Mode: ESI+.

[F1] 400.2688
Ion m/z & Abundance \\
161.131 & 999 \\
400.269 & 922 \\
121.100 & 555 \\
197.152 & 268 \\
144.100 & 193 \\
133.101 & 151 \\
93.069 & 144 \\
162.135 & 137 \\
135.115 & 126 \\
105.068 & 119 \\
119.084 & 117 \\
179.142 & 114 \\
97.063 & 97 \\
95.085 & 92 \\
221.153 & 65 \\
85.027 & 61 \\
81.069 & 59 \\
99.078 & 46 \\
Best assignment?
Fragments with one fitting formula: 161.131 C12H17+, 135.115 C10H15+, 121.100 C9H13+, 119.084 C9H11+, 105.068 C8H9+, 95.085 C7H11+, 93.069 C7H9+, 85.027 C4H5O2+, 81.069 C6H9+. Eluted at 3.9 min.

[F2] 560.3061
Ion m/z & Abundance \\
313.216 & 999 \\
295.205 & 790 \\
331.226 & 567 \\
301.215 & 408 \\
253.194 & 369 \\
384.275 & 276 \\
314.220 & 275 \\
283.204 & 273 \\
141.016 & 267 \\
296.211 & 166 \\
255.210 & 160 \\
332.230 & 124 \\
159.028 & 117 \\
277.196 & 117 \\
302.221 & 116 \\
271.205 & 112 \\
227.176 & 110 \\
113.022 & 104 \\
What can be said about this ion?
Ion formula C27H46NO11+; adduct and structure open. Class: Steroids and steroid derivatives. (p = 0.92). Eluted at 4.0 min.
Assigned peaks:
  331.226: C24H29N+•
  301.215: C20H29O2+
  296.211: C21H28O+•
  295.205: C21H27O+
  283.204: C20H27O+
  253.194: C19H25+
  227.176: C17H23+
  159.028: C6H7O5+
  141.016: C6H5O4+
  113.022: C5H5O3+

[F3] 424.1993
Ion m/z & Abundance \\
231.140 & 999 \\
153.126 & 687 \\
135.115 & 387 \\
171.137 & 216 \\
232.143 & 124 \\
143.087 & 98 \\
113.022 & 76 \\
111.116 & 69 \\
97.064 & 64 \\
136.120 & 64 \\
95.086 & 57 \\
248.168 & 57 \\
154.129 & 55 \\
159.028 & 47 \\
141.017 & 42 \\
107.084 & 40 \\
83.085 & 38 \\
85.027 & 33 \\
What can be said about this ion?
Fragments with one fitting formula: 171.137 C10H19O2+, 135.115 C10H15+, 113.022 C5H5O3+, 111.116 C8H15+, 97.064 C6H9O+. Eluted at 4.1 min.

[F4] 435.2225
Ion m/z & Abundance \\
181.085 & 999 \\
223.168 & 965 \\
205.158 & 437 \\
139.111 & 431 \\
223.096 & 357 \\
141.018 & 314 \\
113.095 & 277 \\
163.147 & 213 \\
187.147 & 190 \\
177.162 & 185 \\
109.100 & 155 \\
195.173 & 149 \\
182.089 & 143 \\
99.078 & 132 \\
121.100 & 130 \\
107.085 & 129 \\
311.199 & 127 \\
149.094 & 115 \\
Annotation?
Likely formula C20H34O10 ([M+H]+, ion C20H35O10+). (p = 0.87). Eluted at 4.0 min.
Assigned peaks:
  223.168: C14H23O2+
  223.096: C12H15O4+
  205.158: C14H21O+
  195.173: C13H23O+
  187.147: C14H19+
  181.085: C10H13O3+
  177.162: C13H21+
  163.147: C12H19+
  139.111: C9H15O+
  121.100: C9H13+
  113.095: C7H13O+
  109.100: C8H13+
  107.085: C8H11+

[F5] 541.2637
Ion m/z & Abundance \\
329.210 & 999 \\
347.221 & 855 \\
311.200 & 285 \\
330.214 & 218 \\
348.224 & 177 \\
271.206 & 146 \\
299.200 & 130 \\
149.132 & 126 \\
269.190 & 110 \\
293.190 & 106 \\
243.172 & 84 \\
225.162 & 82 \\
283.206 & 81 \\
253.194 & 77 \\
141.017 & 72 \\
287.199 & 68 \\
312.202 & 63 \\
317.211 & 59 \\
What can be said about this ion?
Ion formula C27H41O11+; adduct and structure open. This scan alone may not settle the call. Eluted at 4.1 min.

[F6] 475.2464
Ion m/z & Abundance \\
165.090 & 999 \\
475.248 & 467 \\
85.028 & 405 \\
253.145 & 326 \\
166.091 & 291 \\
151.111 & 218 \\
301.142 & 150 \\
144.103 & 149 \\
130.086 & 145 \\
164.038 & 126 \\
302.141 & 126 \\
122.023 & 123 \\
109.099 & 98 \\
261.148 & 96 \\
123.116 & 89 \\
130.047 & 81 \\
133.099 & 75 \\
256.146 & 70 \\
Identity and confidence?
Likely formula C22H38N2O7S ([M+H]+, ion C22H39N2O7S+). This scan alone may not settle the call. (p = 0.74). Eluted at 4.0 min.
Structure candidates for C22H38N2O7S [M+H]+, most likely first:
  CCCCCC=CC(CC(=O)OC(CC(=O)[O-])C[N+](C)(C)C)SCC(NC(C)=O)C(=O)O (in silico), p=12%
  something else, p=88%
Assigned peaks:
  475.248: precursor
  302.141: C14H24NO4S+
  261.148: C13H25O3S+
  253.145: C11H25O4S+
  165.090: C10H13O2+
  151.111: C10H15O+
  133.099: C10H13+
  123.116: C9H15+
  122.023: C6H4NO2+
  109.099: C8H13+
  85.028: C4H5O2+

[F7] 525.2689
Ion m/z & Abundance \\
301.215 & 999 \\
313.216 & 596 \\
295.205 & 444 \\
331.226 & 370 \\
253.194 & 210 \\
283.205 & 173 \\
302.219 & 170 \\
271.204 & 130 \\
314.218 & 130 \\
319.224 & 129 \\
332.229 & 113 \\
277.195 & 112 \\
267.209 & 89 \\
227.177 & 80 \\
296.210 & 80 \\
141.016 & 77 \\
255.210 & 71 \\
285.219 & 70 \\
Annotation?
Likely formula C27H40O10 ([M+H]+, ion C27H41O10+). Class: Steroids and steroid derivatives. (p = 0.79). Eluted at 4.0 min.
Structure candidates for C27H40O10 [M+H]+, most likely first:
  CC12CC(=O)C3C(CCC4CC(O)CCC43C)C1CCC2C(=O)COC1OC(C(=O)O)C(O)C(O)C1O, p=8%
  CC12CC(=O)C3C(CCC4CC(OC5OC(C(=O)O)C(O)C(O)C5O)CCC43C)C1CCC2C(=O)CO, p=7%
  CC12CCC(=O)CC1CCC1C2CCC2(C)C1CCC2(O)C(=O)COC1OC(C(=O)O)C(O)C(O)C1O (in silico), p=3%
  something else, p=82%
Assigned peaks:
  331.226: C21H31O3+
  319.224: C20H31O3+
  301.215: C20H29O2+
  285.219: C20H29O+
  271.204: C19H27O+
  267.209: C20H27+
  253.194: C19H25+
  227.177: C17H23+
  141.016: C6H5O4+

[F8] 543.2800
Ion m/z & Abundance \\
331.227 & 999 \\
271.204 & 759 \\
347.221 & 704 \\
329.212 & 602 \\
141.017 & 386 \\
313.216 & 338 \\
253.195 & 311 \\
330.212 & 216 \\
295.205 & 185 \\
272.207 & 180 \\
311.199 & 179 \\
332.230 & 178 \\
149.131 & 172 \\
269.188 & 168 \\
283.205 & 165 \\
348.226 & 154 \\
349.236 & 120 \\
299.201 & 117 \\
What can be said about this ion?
Fragments with one fitting formula: 149.131 C11H17+. Eluted at 3.9 min.

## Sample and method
Sample origin: Homo sapiens
Acquired on: maXis
Treatment: flash freeze
Material: urine
Project: Urine Storage Study 5.16.22
Repository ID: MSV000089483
